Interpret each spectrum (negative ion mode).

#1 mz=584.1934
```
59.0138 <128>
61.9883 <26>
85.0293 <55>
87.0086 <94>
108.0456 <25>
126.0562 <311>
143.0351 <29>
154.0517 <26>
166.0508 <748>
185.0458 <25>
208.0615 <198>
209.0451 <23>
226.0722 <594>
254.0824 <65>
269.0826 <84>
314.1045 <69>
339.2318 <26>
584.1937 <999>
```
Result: Tentative formulas, best first: C33H30NO9- (score 0.67, explains 97%). If right, neutral C33H31NO9, [M-H]-. If C33H30NO9-: fragment formulas: 314.1045 C17H16NO5-, 269.0826 C16H13O4-, 254.0824 C15H12NO3-, 226.0722 C10H12NO5-, 208.0615 C10H10NO4-, 166.0508 C8H8NO3-, 126.0562 C6H8NO2-, 87.0086 C3H3O3-, 85.0293 C4H5O2-, 59.0138 C2H3O2-. CE 27.5.

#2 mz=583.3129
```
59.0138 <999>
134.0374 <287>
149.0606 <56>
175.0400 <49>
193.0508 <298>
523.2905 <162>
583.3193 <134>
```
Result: Best ion formula, uncertain: C30H47O11-. CE 27.5.
Peaks:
- 59.0138: C2H3O2-
- 134.0374: C8H6O2-•
- 149.0606: C9H9O2-
- 175.0400: C10H7O3-
- 193.0508: C10H9O4-
- 523.2905: C28H43O9- (loss of C2H4O2)
- 583.3193: C30H47O11- precursor

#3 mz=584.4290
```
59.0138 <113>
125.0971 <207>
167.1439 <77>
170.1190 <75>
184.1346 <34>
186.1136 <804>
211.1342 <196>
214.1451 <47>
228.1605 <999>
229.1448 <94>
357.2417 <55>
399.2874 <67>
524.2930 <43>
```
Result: Tentative formulas, best first: C29H63NO8P- (score 0.76, explains 94%); C31H58N3O7- (score 0.17, explains 90%). If C29H63NO8P-: main product ions: 399.2874 C19H44O6P-, 357.2417 C16H38O6P-, 229.1448 C12H21O4-, 228.1605 C12H22NO3-, 214.1451 C11H20NO3-, 211.1342 C12H19O3-, 186.1136 C9H16NO3-, 170.1190 C9H16NO2-, 167.1439 C11H19O-, 125.0971 C8H13O-, 59.0138 C2H3O2-. CE 27.5.

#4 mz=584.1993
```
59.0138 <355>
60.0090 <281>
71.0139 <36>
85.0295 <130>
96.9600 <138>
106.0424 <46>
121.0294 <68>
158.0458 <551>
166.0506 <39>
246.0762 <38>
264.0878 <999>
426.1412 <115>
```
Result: Best ion formula, uncertain: C26H34NO14-. CE 27.5.
Peaks:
- 59.0138: C2H3O2-
- 60.0090: CH2NO2-
- 85.0295: C4H5O2-
- 121.0294: C7H5O2-
- 158.0458: C6H8NO4-
- 264.0878: C13H14NO5-
- 426.1412: C19H24NO10-

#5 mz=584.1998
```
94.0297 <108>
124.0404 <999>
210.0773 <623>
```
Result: Tentative formulas, best first: C26H34NO14- (score 0.61, explains 100%). If right, neutral C26H35NO14, [M-H]-. If C26H34NO14-: peaks explained: 210.0773 C10H12NO4-, 124.0404 C6H6NO2-, 94.0297 C5H4NO-. CE 27.5.

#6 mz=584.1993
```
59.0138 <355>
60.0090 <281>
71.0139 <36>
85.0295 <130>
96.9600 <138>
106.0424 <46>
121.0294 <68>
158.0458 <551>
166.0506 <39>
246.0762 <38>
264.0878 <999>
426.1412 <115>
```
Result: Best ion formula, uncertain: C26H34NO14-. CE 27.5.
Peaks:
- 59.0138: C2H3O2-
- 60.0090: CH2NO2-
- 85.0295: C4H5O2-
- 121.0294: C7H5O2-
- 158.0458: C6H8NO4-
- 264.0878: C13H14NO5-
- 426.1412: C19H24NO10-

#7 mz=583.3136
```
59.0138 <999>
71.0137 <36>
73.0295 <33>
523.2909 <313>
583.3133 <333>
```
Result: Best ion formula, uncertain: C30H47O11-. CE 27.5.
Peaks:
- 59.0138: C2H3O2-
- 523.2909: C28H43O9- (loss of C2H4O2)
- 583.3133: C30H47O11- precursor

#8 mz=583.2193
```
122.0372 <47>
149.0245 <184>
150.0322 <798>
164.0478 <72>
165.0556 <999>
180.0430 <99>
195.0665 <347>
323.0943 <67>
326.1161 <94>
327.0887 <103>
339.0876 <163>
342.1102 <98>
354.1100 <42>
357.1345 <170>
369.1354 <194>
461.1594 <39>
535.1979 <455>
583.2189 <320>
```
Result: [M-H]- of C31H36O11; a weak lead is buddlenol B, COc1cc(C(O)C(CO)Oc2c(OC)cc(C3Oc4c(OC)cc(C=CCO)cc4C3CO)cc2OC)ccc1O or something close to it. CE 27.5.
Peaks:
- 149.0245: C8H5O3-
- 150.0322: C8H6O3-•
- 165.0556: C9H9O3-
- 195.0665: C10H11O4-
- 327.0887: C18H15O6-
- 339.0876: C19H15O6-
- 357.1345: C20H21O6-
- 369.1354: C21H21O6-
- 535.1979: C30H31O9- (loss of CH4O2)
- 583.2189: C31H35O11- precursor
Chance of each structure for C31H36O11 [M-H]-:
- buddlenol B, COc1cc(C(O)C(CO)Oc2c(OC)cc(C3Oc4c(OC)cc(C=CCO)cc4C3CO)cc2OC)ccc1O 35%
- Ficusesquilignan A, COc1cc(C(O)C(CO)Oc2ccc(C3OCC4C(c5cc(OC)c(O)c(OC)c5)OCC34)cc2OC)ccc1O 3%
- something else 62%

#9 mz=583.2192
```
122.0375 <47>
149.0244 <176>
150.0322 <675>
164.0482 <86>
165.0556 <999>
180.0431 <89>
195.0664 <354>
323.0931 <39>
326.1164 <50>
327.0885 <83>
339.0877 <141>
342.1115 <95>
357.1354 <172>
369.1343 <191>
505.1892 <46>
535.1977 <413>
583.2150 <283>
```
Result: [M-H]- of C31H36O11; a weak lead is buddlenol B, COc1cc(C(O)C(CO)Oc2c(OC)cc(C3Oc4c(OC)cc(C=CCO)cc4C3CO)cc2OC)ccc1O or something close to it. CE 27.5.
Peaks:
- 149.0244: C8H5O3-
- 150.0322: C8H6O3-•
- 165.0556: C9H9O3-
- 195.0664: C10H11O4-
- 327.0885: C18H15O6-
- 339.0877: C19H15O6-
- 357.1354: C20H21O6-
- 369.1343: C21H21O6-
- 505.1892: C29H29O8- (loss of C2H6O3)
- 535.1977: C30H31O9- (loss of CH4O2)
- 583.2150: C31H35O11- precursor
Chance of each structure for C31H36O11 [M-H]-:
- buddlenol B, COc1cc(C(O)C(CO)Oc2c(OC)cc(C3Oc4c(OC)cc(C=CCO)cc4C3CO)cc2OC)ccc1O 35%
- Ficusesquilignan A, COc1cc(C(O)C(CO)Oc2ccc(C3OCC4C(c5cc(OC)c(O)c(OC)c5)OCC34)cc2OC)ccc1O 3%
- something else 62%

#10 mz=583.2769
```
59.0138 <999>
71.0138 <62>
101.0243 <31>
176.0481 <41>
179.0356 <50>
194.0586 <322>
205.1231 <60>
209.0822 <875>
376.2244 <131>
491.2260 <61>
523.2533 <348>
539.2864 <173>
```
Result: Best ion formula, uncertain: C29H43O12-. CE 27.5.
Peaks:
- 59.0138: C2H3O2-
- 71.0138: C3H3O2-
- 179.0356: C9H7O4-
- 194.0586: C10H10O4-•
- 205.1231: C13H17O2-
- 209.0822: C11H13O4-
- 376.2244: C22H32O5-•
- 523.2533: C27H39O10- (loss of C2H4O2)
- 539.2864: C28H43O10- (loss of CO2)

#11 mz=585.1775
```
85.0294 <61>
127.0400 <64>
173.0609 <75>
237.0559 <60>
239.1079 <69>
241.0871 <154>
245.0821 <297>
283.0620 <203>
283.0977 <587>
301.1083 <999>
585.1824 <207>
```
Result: Tentative formulas, best first: C33H29O10- (score 0.57, explains 98%); C21H33N2O17- (score 0.36, explains 98%). If right, neutral C33H30O10, [M-H]-. If C33H29O10-: assigned ions: 301.1083 C17H17O5-, 283.0977 C17H15O4-, 283.0620 C16H11O5-, 245.0821 C14H13O4-, 241.0871 C15H13O3-, 239.1079 C16H15O2-, 237.0559 C15H9O3-, 173.0609 C11H9O2-, 127.0400 C6H7O3-, 85.0294 C4H5O2-. CE 27.5.

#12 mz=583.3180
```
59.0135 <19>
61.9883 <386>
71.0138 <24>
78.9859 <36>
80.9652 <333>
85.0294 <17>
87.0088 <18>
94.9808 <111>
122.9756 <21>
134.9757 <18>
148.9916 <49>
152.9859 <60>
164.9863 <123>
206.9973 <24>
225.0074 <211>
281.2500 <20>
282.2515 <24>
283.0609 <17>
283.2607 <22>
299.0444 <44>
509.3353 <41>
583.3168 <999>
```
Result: Composition C27H51O11S-; not identified further. Likely class: Glycerolipids. CE 27.5.
Peaks:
- 59.0135: C2H3O2-
- 71.0138: C3H3O2-
- 78.9859: CH3O2S-
- 80.9652: HO3S-
- 85.0294: C4H5O2-
- 87.0088: C3H3O3-
- 94.9808: CH3O3S-
- 122.9756: C2H3O4S-
- 134.9757: C3H3O4S-
- 148.9916: C4H5O4S-
- 152.9859: C3H5O5S-
- 164.9863: C4H5O5S-
- 206.9973: C6H7O6S-
- 225.0074: C6H9O7S-
- 281.2500: C18H33O2-
- 299.0444: C9H15O9S-
- 509.3353: C25H49O10- (loss of C2H2OS)
- 583.3168: C27H51O11S- precursor

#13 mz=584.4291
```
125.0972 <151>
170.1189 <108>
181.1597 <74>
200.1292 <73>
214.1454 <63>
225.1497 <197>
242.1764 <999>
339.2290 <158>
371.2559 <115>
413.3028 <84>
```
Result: Small ions: 170.1189 C9H16NO2-, 125.0972 C8H13O-. Tentative formulas, best first: C31H58N3O7- (score 0.09, explains 100%). CE 27.5.

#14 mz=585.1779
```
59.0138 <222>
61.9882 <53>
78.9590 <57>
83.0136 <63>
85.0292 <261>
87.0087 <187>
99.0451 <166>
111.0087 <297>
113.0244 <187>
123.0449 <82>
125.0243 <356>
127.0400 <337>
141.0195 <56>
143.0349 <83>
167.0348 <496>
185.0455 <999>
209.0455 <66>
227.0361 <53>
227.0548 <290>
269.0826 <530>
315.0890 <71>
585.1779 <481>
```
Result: Tentative formulas, best first: C21H33N2O17- (score 0.79, explains 91%). If C21H33N2O17-: assigned ions: 315.0890 C17H15O6-, 269.0826 C16H13O4-, 227.0361 C13H7O4-, 209.0455 C10H9O5-, 185.0455 C8H9O5-, 167.0348 C8H7O4-, 143.0349 C6H7O4-, 141.0195 C6H5O4-, 127.0400 C6H7O3-, 125.0243 C6H5O3-, 123.0449 C7H7O2-, 113.0244 C5H5O3-, 111.0087 C5H3O3-, 99.0451 C5H7O2-, 87.0087 C3H3O3-, 85.0292 C4H5O2-, 83.0136 C4H3O2-, 59.0138 C2H3O2-. CE 27.5.

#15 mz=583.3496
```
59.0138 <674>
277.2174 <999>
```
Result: Tentative formulas, best first: C31H51O10- (score 0.84, explains 91%); C32H47N4O6- (score 0.12, explains 95%). If C31H51O10-: assigned ions: 277.2174 C18H29O2-, 59.0138 C2H3O2-. CE 27.5.

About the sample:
Organism listed for the study: Coptis chinensis
Acquired on: Q Exactive
Title: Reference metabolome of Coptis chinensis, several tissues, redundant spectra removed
